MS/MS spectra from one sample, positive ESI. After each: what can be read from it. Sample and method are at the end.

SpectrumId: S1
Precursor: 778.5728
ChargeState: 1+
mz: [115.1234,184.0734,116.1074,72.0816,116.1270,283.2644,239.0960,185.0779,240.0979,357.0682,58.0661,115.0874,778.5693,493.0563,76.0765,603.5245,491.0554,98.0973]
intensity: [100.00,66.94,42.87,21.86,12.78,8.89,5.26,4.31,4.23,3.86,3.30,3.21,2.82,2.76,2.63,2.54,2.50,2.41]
ann: [null,null,"C6H14NO+","C4H10N+",null,"C18H35O2+",null,null,null,null,null,null,"C45H81NO7P+ precursor",null,null,null,null,null]
Call: Best ion formula, uncertain: C45H81NO7P+. A better scan would help confirm this. RT = 18.6 min

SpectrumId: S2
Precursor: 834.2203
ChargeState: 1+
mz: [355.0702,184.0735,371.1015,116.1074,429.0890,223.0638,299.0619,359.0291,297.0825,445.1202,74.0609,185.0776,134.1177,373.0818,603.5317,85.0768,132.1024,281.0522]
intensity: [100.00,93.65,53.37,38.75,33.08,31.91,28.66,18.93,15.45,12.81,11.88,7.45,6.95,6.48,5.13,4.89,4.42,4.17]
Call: Likely siloxane background ion. A better scan would help confirm this. RT = 17.8 min

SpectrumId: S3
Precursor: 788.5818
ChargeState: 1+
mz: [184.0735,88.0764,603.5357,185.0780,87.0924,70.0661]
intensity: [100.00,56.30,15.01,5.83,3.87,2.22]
ann: [null,"C4H10NO+","C39H71O4+",null,null,null]
Call: Likely formula C43H82NO9P ([M+H]+, ion C43H83NO9P+). RT = 18.0 min

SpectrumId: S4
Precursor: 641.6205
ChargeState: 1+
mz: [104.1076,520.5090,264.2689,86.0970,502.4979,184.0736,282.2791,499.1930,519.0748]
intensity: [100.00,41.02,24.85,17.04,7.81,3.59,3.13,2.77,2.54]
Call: Tentative formulas, best first: C39H81N2O4+ (54% of fragment height). By mass alone: 104.1076 C5H14NO+, 86.0970 C5H12N+. RT = 18.4 min

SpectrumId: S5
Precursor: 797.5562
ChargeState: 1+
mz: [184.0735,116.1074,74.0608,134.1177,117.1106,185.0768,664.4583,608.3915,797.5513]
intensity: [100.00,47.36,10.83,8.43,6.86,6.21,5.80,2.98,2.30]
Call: By mass alone: 134.1177 C6H16NO2+, 116.1074 C6H14NO+, 74.0608 C3H8NO+. RT = 18.6 min

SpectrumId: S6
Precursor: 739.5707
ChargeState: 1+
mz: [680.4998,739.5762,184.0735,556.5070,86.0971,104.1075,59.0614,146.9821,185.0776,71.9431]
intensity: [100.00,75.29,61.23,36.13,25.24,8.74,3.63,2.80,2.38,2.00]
ann: ["C37H72NNaO6P+ (loss of C3H9N)","C40H81N2NaO6P+ precursor",null,"C35H67NNaO2+","C5H12N+","C5H14NO+",null,null,null,null]
Call: Likely formula C40H81N2O6P ([M+Na]+, ion C40H81N2NaO6P+). RT = 17.7 min

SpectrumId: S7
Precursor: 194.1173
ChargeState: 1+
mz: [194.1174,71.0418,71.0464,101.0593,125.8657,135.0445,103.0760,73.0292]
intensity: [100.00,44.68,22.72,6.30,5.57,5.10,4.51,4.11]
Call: Best ion formula, uncertain: C11H16NO2+. RT = 17.9 min

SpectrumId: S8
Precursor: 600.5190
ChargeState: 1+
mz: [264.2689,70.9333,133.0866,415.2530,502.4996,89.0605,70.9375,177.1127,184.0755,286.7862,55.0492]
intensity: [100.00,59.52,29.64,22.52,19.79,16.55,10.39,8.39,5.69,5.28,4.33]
ann: ["C18H34N+",null,null,null,"C34H64NO+ (loss of CH6O5)",null,null,null,null,null,null]
Call: Best ion formula, uncertain: C35H70NO6+. The call may need more than this one scan. RT = 18.5 min

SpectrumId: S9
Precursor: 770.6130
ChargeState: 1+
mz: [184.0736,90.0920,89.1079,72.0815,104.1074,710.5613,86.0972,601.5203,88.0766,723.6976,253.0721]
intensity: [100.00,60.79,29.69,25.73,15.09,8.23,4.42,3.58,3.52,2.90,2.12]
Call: By mass alone: 104.1074 C5H14NO+, 90.0920 C4H12NO+, 89.1079 C4H13N2+, 72.0815 C4H10N+. RT = 17.7 min

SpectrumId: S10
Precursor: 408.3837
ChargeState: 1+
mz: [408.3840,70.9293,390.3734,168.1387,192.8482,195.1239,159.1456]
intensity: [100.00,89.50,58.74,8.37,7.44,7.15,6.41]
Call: Composition C26H50NO2+; not identified further. A better scan would help confirm this. RT = 18.0 min

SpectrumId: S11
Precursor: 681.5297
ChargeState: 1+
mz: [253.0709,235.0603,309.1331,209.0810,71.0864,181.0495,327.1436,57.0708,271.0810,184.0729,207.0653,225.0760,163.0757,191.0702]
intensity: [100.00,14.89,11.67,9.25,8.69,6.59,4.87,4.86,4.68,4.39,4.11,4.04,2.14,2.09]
ann: ["C12H13O6+","C12H11O5+","C16H21O6+","C11H13O4+","C5H11+","C9H9O4+","C16H23O7+","C4H9+","C12H15O7+",null,"C11H11O4+","C11H13O5+",null,null]
Call: Best ion formula, uncertain: C40H73O8+. Another ion of the same compound would help confirm this. RT = 17.7 min

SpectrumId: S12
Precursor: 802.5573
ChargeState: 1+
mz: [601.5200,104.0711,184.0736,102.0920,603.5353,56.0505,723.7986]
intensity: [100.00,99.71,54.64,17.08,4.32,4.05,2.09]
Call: By mass alone: 104.0711 C4H10NO2+, 102.0920 C5H12NO+. RT = 17.8 min

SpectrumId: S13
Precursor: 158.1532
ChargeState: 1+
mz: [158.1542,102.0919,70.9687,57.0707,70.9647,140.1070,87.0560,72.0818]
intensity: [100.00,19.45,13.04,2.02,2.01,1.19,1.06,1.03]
ann: ["C9H20NO+ precursor","C5H12NO+ (loss of C4H8)",null,"C4H9+",null,null,null,"C4H10N+ (loss of C5H10O)"]
Call: Likely formula C9H19NO ([M+H]+, ion C9H20NO+). RT = 18.4 min

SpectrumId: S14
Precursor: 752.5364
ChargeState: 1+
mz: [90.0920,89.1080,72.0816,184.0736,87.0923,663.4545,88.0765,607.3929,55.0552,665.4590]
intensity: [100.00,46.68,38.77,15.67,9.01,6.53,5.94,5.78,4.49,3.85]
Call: By mass alone: 90.0920 C4H12NO+, 89.1080 C4H13N2+, 88.0765 C4H10NO+, 87.0923 C4H11N2+. RT = 18.6 min

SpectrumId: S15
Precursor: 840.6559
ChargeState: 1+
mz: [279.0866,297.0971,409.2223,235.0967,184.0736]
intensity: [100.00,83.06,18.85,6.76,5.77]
ann: ["C14H15O6+","C14H17O7+","C22H33O7+","C13H15O4+",null]
Call: Likely formula C48H86O10 ([M+NH4]+, ion C48H90NO10+). RT = 18.2 min

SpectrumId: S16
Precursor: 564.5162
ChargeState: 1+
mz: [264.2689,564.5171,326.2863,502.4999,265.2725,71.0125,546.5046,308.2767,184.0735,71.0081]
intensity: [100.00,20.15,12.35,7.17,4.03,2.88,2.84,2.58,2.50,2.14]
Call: Tentative formulas, best first: C39H66NO+ (55% of fragment height). RT = 18.4 min

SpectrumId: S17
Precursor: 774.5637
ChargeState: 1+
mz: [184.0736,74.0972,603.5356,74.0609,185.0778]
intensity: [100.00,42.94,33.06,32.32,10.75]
ann: [null,"C4H12N+","C39H71O4+","C3H8NO+",null]
Call: Likely formula C42H80NO9P ([M+H]+, ion C42H81NO9P+). RT = 17.8 min

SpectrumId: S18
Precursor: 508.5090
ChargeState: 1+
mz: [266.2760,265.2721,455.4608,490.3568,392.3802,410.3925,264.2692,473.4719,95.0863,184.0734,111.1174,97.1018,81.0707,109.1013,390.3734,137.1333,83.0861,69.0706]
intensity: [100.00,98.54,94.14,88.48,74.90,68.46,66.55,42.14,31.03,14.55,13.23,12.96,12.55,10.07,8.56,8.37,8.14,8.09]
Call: Mass differences fit H2O + NH3 to 473.4719. By mass alone: 137.1333 C10H17+, 111.1174 C8H15+, 109.1013 C8H13+, 97.1018 C7H13+, 95.0863 C7H11+, 83.0861 C6H11+, 81.0707 C6H9+, 69.0706 C5H9+. RT = 18.0 min

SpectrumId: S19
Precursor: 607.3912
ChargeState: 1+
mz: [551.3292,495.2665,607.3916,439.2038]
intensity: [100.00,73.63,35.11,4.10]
ann: ["C34H48O4P+ (loss of C4H8)","C30H40O4P+","C38H56O4P+ precursor","C26H32O4P+"]
Call: Likely formula C38H55O4P ([M+H]+, ion C38H56O4P+). A better scan would help confirm this. RT = 18.6 min.
Chance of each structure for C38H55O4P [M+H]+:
CC(C)(C)c1ccc(OP(=O)(Oc2ccc(C(C)(C)C)cc2C(C)(C)C)Oc2ccc(C(C)(C)C)cc2C(C)(C)C)cc1 (in silico), p=13%
(2-tert-butylphenyl) bis(2,4-ditert-butylphenyl) phosphate, CC(C)(C)c1ccc(OP(=O)(Oc2ccccc2C(C)(C)C)Oc2ccc(C(C)(C)C)cc2C(C)(C)C)c(C(C)(C)C)c1, p=13%
not listed, p=74%

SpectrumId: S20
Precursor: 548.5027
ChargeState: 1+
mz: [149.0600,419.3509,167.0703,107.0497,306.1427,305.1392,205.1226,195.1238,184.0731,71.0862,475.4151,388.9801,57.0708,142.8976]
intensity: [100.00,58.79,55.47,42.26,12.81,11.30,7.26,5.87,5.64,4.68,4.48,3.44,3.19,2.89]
ann: ["C9H9O2+",null,"C9H11O3+","C7H7O+",null,null,"C13H17O2+",null,null,"C5H11+","C31H55O3+ (loss of C4H11N)",null,null,null]
Call: Likely Irganox 1076, CCCCCCCCCCCCCCCCCCOC(=O)CCc1cc(C(C)(C)C)c(O)c(C(C)(C)C)c1 or a close isomer (C35H62O3, [M+NH4]+). RT = 17.8 min.
Chance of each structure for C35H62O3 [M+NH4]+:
Irganox 1076, CCCCCCCCCCCCCCCCCCOC(=O)CCc1cc(C(C)(C)C)c(O)c(C(C)(C)C)c1, p=72%
octadecyl 3-(2,3-ditert-butyl-4-hydroxyphenyl)propanoate, CCCCCCCCCCCCCCCCCCOC(=O)CCc1ccc(O)c(C(C)(C)C)c1C(C)(C)C, p=5%
not listed, p=23%

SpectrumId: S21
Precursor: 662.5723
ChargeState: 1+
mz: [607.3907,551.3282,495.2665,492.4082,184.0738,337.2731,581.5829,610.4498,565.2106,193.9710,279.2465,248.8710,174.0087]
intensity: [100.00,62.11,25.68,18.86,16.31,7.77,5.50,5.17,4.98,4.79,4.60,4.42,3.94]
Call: Composition C41H76NO5+; not identified further. Much of the strong signal is not assigned to this ion. RT = 18.6 min

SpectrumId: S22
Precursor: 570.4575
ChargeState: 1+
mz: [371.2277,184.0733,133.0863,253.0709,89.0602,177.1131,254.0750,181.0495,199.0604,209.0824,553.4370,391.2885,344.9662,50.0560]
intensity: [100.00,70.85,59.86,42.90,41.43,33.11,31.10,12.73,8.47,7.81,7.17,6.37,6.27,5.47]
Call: By mass alone: 133.0863 C6H13O3+, 89.0602 C4H9O2+. RT = 17.6 min

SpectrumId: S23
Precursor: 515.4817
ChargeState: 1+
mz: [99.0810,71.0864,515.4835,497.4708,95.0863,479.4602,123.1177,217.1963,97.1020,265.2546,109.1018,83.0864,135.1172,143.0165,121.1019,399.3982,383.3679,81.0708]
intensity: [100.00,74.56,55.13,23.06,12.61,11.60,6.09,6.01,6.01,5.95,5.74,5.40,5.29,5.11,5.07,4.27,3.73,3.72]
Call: Mass differences fit H2O to 497.4708, 2 H2O to 479.4602. By mass alone: 135.1172 C10H15+, 123.1177 C9H15+, 121.1019 C9H13+, 109.1018 C8H13+, 99.0810 C6H11O+, 97.1020 C7H13+, 95.0863 C7H11+. RT = 18.4 min

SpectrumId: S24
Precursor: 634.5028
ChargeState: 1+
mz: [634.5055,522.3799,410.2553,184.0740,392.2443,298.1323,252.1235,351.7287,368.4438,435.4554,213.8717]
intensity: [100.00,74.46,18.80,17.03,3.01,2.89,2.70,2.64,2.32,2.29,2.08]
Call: Tentative formulas, best first: C38H68NO6+ (78% of fragment height). RT = 17.8 min

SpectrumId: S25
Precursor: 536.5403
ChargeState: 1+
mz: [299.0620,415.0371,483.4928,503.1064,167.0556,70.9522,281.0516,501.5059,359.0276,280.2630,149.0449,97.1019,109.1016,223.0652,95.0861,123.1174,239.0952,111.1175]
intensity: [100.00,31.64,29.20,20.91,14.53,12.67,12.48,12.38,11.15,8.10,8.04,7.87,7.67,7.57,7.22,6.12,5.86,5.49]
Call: By mass alone: 149.0449 C5H9O5+, 123.1174 C9H15+, 111.1175 C8H15+, 109.1016 C8H13+, 97.1019 C7H13+, 95.0861 C7H11+. RT = 18.7 min

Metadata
Acquired on: Q Exactive
Preparation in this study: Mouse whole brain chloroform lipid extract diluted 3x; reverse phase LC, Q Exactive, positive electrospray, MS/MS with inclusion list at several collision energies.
Material: lipid standard mix
Run type: standard
Data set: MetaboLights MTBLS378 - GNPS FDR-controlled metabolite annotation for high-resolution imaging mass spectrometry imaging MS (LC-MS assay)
Tags: GNPS Metabolomics MetaboLights
